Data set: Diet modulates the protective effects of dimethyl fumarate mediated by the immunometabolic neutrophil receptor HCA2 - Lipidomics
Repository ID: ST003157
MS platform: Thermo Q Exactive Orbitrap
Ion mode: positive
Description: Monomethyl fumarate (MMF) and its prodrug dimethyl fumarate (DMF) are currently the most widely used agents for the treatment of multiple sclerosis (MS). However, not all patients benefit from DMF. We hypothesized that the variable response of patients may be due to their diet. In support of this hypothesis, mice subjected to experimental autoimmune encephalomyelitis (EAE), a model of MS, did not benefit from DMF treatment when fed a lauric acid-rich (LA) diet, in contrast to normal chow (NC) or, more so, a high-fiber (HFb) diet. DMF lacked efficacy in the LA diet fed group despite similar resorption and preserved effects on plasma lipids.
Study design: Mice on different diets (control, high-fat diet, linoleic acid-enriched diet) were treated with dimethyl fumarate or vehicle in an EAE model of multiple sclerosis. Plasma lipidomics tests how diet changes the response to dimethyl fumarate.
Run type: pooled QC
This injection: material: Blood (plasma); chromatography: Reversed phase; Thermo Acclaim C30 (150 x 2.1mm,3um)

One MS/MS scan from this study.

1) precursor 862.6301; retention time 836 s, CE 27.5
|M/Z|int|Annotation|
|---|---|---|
|61.032|10||
|86.097|38|C5H12N+|
|91.952|59||
|146.982|99||
|184.074|100|C5H15NO4P+|
|213.160|14||
|222.014|21||
|498.715|14||
|529.538|16|C37H69O+|
|657.575|25||
|679.565|68||
|731.859|15||
Result: A weak lead: PC 42:6, C50H88NO8P, [M+H]+. A better scan would help confirm this. Estimated probability 0.66.
